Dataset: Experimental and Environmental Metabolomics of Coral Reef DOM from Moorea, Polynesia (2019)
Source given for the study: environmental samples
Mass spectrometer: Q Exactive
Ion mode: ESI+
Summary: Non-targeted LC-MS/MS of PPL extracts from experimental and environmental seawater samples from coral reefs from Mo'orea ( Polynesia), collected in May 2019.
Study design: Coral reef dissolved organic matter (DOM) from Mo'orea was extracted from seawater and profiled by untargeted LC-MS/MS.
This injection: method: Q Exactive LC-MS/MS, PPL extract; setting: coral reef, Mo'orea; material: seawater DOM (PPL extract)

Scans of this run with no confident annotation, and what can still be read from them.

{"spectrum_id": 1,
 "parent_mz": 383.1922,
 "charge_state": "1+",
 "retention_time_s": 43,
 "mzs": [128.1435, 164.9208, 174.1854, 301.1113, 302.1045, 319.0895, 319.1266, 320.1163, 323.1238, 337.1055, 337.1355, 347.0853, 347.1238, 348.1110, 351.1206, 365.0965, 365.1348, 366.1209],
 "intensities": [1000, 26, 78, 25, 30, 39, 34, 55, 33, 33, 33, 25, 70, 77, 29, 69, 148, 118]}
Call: Small ions: 174.1854 C10H24NO+, 128.1435 C8H18N+.

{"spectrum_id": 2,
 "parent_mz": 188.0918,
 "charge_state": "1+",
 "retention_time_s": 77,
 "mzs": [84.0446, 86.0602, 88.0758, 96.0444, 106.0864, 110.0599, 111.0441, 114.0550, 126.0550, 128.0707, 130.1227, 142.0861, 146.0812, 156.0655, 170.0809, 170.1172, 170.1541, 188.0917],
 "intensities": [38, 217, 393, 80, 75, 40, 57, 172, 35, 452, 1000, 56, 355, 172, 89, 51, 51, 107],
 "label": ["", "C4H8NO+", "C4H10NO+", "C5H6NO+", "C4H12NO2+", "C6H8NO+", "C6H7O2+", "C5H8NO2+", "", "C6H10NO2+", "", "C7H12NO2+", "C6H12NO3+", "C7H10NO3+", "C8H12NO3+", "", "", "C8H14NO4+ precursor"]}
Call: Ion C8H14NO4+, likely [M+H]+ of C8H13NO4; structure open.

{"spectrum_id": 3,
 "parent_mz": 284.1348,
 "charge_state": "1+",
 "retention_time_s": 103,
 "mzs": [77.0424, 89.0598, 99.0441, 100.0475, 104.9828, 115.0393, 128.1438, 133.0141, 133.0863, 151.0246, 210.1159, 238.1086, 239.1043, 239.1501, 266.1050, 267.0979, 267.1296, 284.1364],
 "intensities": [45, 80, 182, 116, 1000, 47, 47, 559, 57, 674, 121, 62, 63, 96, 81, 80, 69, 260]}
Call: Small ions: 133.0863 C6H13O3+, 89.0598 C4H9O2+.

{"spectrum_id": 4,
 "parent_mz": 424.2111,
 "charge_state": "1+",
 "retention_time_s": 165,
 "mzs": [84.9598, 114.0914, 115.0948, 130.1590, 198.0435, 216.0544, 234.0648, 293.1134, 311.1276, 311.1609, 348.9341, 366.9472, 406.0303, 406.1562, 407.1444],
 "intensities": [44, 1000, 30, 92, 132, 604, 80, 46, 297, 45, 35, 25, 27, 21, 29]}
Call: Small ions: 130.1590 C8H20N+, 114.0914 C6H12NO+.

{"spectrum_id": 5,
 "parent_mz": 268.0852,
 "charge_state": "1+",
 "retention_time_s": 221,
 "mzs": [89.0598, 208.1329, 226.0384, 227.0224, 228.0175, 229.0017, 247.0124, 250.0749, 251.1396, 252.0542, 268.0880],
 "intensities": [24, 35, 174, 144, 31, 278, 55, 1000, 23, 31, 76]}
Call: Likely metal adduct ion.

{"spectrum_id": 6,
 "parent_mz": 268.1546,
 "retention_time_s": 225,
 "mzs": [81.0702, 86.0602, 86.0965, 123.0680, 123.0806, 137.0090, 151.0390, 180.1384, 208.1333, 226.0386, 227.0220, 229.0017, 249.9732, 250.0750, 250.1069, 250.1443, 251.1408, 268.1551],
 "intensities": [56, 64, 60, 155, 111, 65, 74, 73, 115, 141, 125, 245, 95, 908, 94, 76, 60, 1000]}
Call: Composition C14H22NO4+; not identified further. A better scan would help confirm this.

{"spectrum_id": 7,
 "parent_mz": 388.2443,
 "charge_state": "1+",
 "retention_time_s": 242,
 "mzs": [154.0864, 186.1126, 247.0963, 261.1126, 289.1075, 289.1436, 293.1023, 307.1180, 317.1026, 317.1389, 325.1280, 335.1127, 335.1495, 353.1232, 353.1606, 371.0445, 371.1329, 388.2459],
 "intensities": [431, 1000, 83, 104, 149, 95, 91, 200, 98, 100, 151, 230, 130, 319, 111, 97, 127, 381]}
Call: Small ions: 154.0864 C8H12NO2+.

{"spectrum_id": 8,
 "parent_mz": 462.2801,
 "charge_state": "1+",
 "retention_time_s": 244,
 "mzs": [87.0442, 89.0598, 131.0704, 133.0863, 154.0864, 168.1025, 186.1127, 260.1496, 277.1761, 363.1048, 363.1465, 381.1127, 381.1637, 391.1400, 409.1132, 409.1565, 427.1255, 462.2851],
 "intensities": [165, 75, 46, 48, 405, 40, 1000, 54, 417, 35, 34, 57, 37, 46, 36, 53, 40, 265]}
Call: Small ions: 154.0864 C8H12NO2+, 89.0598 C4H9O2+, 87.0442 C4H7O2+.

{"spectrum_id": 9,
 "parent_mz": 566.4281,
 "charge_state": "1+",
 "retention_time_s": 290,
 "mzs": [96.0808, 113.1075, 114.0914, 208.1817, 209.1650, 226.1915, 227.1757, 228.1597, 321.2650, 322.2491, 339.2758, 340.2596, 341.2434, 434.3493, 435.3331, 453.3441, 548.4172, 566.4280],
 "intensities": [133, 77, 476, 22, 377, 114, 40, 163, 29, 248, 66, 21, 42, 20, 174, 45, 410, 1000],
 "label": ["C6H10N+", "C6H13N2+", "C6H12NO+", "C12H22N3+", "C12H21N2O+", "C12H24N3O+", "C12H23N2O2+", "C12H22NO3+", "C18H33N4O+", "C18H32N3O2+", "C18H35N4O2+", "C18H34N3O3+", "C18H33N2O4+", "C24H44N5O2+", "C24H43N4O3+", "C24H45N4O4+", "C30H54N5O4+", "C30H56N5O5+ precursor"]}
Call: [M+H]+ of C30H55N5O5; best candidate, uncertain: O=C1CCCCCNC(=O)CCCCCNC(=O)CCCCCNC(=O)CCCCCNC(=O)CCCCCN1.
Structure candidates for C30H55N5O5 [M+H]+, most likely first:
  O=C1CCCCCNC(=O)CCCCCNC(=O)CCCCCNC(=O)CCCCCNC(=O)CCCCCN1 (58%)
  not listed (42%)

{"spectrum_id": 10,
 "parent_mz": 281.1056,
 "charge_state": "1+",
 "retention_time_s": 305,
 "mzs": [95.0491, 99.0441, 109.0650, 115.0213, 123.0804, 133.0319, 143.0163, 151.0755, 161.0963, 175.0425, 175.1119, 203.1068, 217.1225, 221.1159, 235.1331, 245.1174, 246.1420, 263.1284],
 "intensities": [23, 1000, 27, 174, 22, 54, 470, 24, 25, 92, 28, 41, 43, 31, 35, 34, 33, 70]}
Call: Small ions: 99.0441 C5H7O2+. Ranked ion formulas (unconfirmed): C11H21O6S+ (score 0.24, explains 67%).

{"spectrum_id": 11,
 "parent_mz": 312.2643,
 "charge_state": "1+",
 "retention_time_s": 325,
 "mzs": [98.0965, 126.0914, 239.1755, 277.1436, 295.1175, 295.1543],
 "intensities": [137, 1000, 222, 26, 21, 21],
 "label": ["C6H12N+", "C7H12NO+", "C13H23N2O2+", "", "", ""]}
Call: Ion formula probably C17H34N3O2+.

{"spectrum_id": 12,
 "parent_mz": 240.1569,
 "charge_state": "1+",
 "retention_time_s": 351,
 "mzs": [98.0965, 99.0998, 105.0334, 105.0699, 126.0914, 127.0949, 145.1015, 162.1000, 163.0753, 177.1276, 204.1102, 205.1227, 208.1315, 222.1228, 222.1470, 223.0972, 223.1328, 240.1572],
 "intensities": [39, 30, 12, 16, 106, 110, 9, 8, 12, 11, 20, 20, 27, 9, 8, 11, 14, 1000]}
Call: Composition C11H23NNaO3+; not identified further. Another ion of the same compound would help confirm this.

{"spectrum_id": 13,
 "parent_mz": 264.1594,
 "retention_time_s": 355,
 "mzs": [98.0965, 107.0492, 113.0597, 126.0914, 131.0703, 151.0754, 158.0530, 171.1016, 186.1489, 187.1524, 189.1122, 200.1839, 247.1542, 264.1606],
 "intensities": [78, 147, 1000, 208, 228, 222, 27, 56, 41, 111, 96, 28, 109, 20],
 "label": ["C6H12N+", "C7H7O+", "C6H9O2+", "C7H12NO+", "C6H11O3+", "C9H11O2+", "", "C9H15O3+", "", "", "", "", "", "C15H22NO3+ precursor"]}
Call: Ion C15H22NO3+, likely [M+H]+ of C15H21NO3; structure open.

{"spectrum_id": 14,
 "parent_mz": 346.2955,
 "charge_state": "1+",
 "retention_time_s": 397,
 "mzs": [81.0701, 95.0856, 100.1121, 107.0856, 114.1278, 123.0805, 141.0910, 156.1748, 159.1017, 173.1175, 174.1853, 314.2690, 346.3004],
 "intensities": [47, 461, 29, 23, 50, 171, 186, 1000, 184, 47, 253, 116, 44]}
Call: Precursor loses CH4O to 314.2690. Ranked ion formulas (unconfirmed): C19H40NO4+ (score 0.86, explains 95%). Assuming C19H40NO4+: main product ions: 314.2690 C18H36NO3+, 174.1853 C10H24NO+, 173.1175 C9H17O3+, 159.1017 C8H15O3+, 156.1748 C10H22N+, 141.0910 C8H13O2+, 123.0805 C8H11O+, 95.0856 C7H11+, 81.0701 C6H9+.

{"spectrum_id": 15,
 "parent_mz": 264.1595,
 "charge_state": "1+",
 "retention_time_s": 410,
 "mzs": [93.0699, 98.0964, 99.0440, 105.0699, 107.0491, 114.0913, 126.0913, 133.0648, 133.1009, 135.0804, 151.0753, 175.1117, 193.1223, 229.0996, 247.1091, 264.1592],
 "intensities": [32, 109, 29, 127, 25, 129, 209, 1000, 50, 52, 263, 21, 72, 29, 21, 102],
 "label": ["", "C6H12N+", "", "C8H9+", "", "C6H12NO+", "C7H12NO+", "C9H9O+", "C10H13+", "C9H11O+", "C9H11O2+", "", "C12H17O2+", "", "", "C15H22NO3+ precursor"]}
Call: Ion C15H22NO3+, likely [M+H]+ of C15H21NO3; structure open.

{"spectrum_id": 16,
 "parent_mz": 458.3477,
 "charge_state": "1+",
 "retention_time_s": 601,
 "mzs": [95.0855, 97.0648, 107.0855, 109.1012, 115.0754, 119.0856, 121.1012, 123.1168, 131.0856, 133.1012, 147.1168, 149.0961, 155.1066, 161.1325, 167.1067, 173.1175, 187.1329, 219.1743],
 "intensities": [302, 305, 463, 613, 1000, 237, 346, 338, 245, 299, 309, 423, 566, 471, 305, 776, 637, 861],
 "label": ["C7H11+", "C6H9O+", "C8H11+", "C8H13+", "C6H11O2+", "C9H11+", "C9H13+", "C9H15+", "C10H11+", "C10H13+", "C11H15+", "C10H13O+", "C9H15O2+", "C12H17+", "C10H15O2+", "C9H17O3+", "C10H19O3+", "C15H23O+"]}
Call: Ion formula probably C25H48NO6+.

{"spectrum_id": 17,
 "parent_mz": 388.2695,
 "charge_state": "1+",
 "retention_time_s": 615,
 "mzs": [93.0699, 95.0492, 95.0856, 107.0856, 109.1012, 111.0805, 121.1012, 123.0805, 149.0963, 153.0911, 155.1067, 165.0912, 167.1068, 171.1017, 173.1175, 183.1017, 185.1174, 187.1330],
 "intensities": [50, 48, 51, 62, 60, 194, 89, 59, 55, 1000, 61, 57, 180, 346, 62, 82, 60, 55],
 "label": ["C7H9+", "C6H7O+", "C7H11+", "C8H11+", "C8H13+", "C7H11O+", "C9H13+", "C8H11O+", "C10H13O+", "C9H13O2+", "C9H15O2+", "C10H13O2+", "C10H15O2+", "C9H15O3+", "C9H17O3+", "C10H15O3+", "C10H17O3+", "C10H19O3+"]}
Call: Ion C20H38NO6+, likely [M+NH4]+ of C20H34O6; structure open.

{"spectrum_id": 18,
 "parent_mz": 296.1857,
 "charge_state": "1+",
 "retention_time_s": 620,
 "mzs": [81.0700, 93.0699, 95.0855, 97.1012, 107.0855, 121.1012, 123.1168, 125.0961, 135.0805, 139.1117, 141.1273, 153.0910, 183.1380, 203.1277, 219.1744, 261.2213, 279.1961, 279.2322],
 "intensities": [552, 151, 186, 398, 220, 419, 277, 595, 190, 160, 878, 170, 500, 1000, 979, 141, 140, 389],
 "label": ["C6H9+", "C7H9+", "C7H11+", "C7H13+", "C8H11+", "C9H13+", "C9H15+", "C8H13O+", "C9H11O+", "C9H15O+", "C9H17O+", "C9H13O2+", "C11H19O2+", "C10H19O4+", "C15H23O+", "", "", ""]}
Call: Tentatively 1-O-methyl 9-O-phenyl nonanedioate, COC(=O)CCCCCCCC(=O)Oc1ccccc1 or a related isomer (C16H22O4, [M+NH4]+).
Structure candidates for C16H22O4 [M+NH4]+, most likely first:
  1-O-methyl 9-O-phenyl nonanedioate, COC(=O)CCCCCCCC(=O)Oc1ccccc1 (34%)
  10-oxo-10-phenoxydecanoic acid, O=C(O)CCCCCCCCC(=O)Oc1ccccc1 (4%)
  not listed (62%)

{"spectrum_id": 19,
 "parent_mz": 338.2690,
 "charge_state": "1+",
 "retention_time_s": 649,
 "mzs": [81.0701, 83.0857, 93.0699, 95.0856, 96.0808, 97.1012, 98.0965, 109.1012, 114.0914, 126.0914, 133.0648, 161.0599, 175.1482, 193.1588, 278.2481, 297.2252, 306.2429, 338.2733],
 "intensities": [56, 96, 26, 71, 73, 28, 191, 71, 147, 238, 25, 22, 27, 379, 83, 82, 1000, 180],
 "label": ["C6H9+", "C6H11+", "", "C7H11+", "C6H10N+", "", "C6H12N+", "C8H13+", "C6H12NO+", "C7H12NO+", "", "", "", "C13H21O+", "C18H32NO+", "", "C19H32NO2+", ""]}
Call: Ion C20H36NO3+, likely [M+H]+ of C20H35NO3; structure open.

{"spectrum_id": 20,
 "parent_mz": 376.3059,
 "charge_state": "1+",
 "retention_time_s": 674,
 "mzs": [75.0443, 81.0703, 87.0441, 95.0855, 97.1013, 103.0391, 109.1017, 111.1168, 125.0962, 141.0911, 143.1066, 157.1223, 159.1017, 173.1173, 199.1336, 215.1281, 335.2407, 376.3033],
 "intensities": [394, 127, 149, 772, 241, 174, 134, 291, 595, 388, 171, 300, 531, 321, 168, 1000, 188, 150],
 "label": ["C3H7O2+", "C6H9+", "C4H7O2+", "C7H11+", "C7H13+", "C4H7O3+", "C8H13+", "C8H15+", "C8H13O+", "C8H13O2+", "C8H15O2+", "C9H17O2+", "C8H15O3+", "C9H17O3+", "C11H19O3+", "", "", "C20H42NO5+ precursor"]}
Call: Ion C20H42NO5+, likely [M+NH4]+ of C20H38O5; structure open. A better scan would help confirm this.

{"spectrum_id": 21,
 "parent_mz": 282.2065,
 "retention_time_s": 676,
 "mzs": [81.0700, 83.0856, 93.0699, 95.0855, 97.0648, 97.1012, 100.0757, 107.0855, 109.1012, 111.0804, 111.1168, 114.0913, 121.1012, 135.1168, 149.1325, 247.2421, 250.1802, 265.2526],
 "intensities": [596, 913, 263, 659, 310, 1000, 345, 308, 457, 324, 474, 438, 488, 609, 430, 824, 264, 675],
 "label": ["C6H9+", "C6H11+", "C7H9+", "C7H11+", "C6H9O+", "C7H13+", "C5H10NO+", "C8H11+", "C8H13+", "C7H11O+", "C8H15+", "C6H12NO+", "C9H13+", "C10H15+", "C11H17+", "", "C15H24NO2+", ""]}
Call: Ion formula probably C16H28NO3+.

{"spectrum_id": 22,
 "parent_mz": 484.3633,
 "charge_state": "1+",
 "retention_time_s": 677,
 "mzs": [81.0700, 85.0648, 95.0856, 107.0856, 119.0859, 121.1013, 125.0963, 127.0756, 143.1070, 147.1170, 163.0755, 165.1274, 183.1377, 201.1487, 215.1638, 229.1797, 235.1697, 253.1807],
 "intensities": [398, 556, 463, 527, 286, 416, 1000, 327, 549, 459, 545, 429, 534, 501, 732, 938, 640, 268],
 "label": ["C6H9+", "C5H9O+", "C7H11+", "C8H11+", "C9H11+", "C9H13+", "C8H13O+", "C7H11O2+", "C8H15O2+", "C11H15+", "C10H11O2+", "C11H17O+", "C11H19O2+", "C11H21O3+", "C12H23O3+", "C13H25O3+", "C15H23O2+", "C15H25O3+"]}
Call: Ion formula probably C27H50NO6+.

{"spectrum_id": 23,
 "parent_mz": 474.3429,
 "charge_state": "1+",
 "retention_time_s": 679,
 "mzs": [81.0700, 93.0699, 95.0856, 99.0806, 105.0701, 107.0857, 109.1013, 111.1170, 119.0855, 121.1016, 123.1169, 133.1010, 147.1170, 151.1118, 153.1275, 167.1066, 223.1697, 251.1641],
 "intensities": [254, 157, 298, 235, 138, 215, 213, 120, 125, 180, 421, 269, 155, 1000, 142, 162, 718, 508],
 "label": ["C6H9+", "C7H9+", "C7H11+", "C6H11O+", "C8H9+", "C8H11+", "C8H13+", "C8H15+", "C9H11+", "C9H13+", "C9H15+", "C10H13+", "C11H15+", "C10H15O+", "C10H17O+", "C10H15O2+", "C14H23O2+", "C15H23O3+"]}
Call: Ion formula probably C25H48NO7+.

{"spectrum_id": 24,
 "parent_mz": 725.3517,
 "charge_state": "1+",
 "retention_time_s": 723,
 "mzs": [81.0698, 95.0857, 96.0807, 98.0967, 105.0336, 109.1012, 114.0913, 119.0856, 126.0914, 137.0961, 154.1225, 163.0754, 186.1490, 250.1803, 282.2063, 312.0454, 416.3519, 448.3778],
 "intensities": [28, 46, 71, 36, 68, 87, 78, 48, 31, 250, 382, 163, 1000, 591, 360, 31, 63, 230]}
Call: Small ions: 154.1225 C9H16NO+, 137.0961 C9H13O+, 114.0913 C6H12NO+, 109.1012 C8H13+, 96.0807 C6H10N+.

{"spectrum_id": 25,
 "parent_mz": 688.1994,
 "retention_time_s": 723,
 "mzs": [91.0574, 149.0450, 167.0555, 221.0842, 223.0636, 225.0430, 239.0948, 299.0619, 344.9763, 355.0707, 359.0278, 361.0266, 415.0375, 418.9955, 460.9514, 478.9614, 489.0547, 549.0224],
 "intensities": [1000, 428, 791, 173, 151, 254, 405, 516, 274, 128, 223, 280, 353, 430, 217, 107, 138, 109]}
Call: Likely siloxane background ion.

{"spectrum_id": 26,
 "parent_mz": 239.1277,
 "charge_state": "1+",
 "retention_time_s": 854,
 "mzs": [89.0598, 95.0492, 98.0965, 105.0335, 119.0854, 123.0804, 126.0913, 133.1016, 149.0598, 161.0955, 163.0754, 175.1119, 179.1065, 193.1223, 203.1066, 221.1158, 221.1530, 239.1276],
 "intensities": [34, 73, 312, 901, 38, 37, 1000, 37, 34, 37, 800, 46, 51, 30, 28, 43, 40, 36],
 "label": ["", "C6H7O+", "", "C7H5O+", "", "", "", "", "", "", "C10H11O2+", "C12H15O+", "C11H15O2+", "", "", "", "", "C13H19O4+ precursor"]}
Call: Ion C13H19O4+, likely [M+H]+ of C13H18O4; structure open. Likely class: Benzene and substituted derivatives.
Structure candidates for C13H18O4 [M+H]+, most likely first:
  1-(2-hydroxypropoxy)propan-2-yl benzoate, CC(O)COCC(C)OC(=O)c1ccccc1 (15%)
  not listed (85%)
